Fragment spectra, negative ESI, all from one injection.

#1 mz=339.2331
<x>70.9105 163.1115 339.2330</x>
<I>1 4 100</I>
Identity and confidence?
The ion is C23H31O2-. This scan alone may not settle the call. Eluted at 37.0 min. CE 21.5.

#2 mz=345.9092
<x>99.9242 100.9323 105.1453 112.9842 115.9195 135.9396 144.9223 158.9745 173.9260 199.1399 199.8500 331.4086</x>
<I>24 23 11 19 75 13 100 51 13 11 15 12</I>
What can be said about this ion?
Reads as inorganic or metal-containing ion. (p = 0.80). Eluted at 37.2 min. CE 21.5.

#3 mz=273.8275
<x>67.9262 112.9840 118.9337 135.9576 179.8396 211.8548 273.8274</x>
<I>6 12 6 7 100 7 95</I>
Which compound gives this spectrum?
Reads as inorganic or metal-containing ion. (p = 0.65). Eluted at 37.3 min. CE 21.5.

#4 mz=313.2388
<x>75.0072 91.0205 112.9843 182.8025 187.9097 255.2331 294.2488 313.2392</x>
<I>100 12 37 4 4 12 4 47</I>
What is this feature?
C18H33O4-; most likely C18H34O4 as [M-H]-. No structure assigned. Much of the strong signal is not assigned to this ion. Eluted at 37.4 min. CE 21.5.

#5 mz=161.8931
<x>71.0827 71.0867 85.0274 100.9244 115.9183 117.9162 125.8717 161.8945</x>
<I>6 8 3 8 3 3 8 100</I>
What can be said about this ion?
Reads as inorganic or metal-containing ion. This scan alone may not settle the call. (p = 0.78). Eluted at 37.4 min. CE 21.5.

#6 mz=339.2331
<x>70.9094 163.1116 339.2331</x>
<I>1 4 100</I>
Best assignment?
The ion is C23H31O2-. This scan alone may not settle the call. Eluted at 37.6 min. CE 21.5.

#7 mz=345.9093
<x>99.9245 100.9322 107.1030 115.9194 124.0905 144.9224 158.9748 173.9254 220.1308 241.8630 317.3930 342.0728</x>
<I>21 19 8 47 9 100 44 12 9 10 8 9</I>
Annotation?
Reads as inorganic or metal-containing ion. (p = 0.80). Eluted at 37.6 min. CE 21.5.

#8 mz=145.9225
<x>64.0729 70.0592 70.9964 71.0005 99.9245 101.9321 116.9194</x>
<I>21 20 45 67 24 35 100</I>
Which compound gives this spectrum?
Reads as inorganic or metal-containing ion. This scan alone may not settle the call. (p = 0.78). Eluted at 37.7 min. CE 21.5.

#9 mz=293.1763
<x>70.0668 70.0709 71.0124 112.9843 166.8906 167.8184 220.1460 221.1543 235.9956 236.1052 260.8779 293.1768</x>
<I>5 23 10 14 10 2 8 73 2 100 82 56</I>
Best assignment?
Best ion formula, uncertain: C17H25O4-. The call may need more than this one scan. (p = 0.79). Eluted at 37.8 min. CE 21.5.
Peaks:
  221.1543: C14H21O2- (C3H4O2 lost)
  236.1052: C13H16O4-•
  293.1768: precursor

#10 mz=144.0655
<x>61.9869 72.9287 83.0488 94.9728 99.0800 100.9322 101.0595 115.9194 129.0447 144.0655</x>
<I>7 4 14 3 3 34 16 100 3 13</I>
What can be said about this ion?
Reads as inorganic or metal-containing ion. (p = 0.80). Eluted at 38.0 min. CE 21.5.

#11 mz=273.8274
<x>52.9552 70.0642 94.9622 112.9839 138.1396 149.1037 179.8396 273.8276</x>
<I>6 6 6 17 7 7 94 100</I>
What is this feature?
Reads as inorganic or metal-containing ion. (p = 0.65). Eluted at 38.0 min. CE 21.5.

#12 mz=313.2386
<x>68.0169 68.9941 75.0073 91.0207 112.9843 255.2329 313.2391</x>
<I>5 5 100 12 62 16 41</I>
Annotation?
C18H33O4-; most likely C18H34O4 as [M-H]-. No structure assigned. Eluted at 38.0 min. CE 21.5.

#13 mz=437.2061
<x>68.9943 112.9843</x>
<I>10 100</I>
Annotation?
Best ion formula, uncertain: C23H30N2NaO5-. This ion alone may not settle the call. Eluted at 38.2 min. CE 21.5.

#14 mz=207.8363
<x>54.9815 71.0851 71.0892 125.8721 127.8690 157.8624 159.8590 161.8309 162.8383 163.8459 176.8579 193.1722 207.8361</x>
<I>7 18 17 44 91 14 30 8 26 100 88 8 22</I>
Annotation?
Reads as inorganic or metal-containing ion. (p = 0.80) The spectrum may be mixed. Eluted at 38.3 min. CE 21.5.

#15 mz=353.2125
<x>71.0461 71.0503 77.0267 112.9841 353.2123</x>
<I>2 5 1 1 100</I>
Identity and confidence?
Best ion formula, uncertain: C23H29O3-. (p = 0.52). Eluted at 38.3 min. CE 21.5.
Peaks:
  71.0503: C4H7O-
  353.2123: precursor

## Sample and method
Source: Solanum lycopersicum
MS platform: Thermo Q Exactive Plus Orbitrap
Sample metadata: treatment: hypoxia (48 h waterlogging); material: roots; extract: isopropanol/chloroform/methanol lipid extraction; method: C30 reversed phase, negative mode; strain: Moneymaker; chromatography: Reversed phase; Thermo Accucore C30 (150 x 2.1mm,2.6um)
Dataset: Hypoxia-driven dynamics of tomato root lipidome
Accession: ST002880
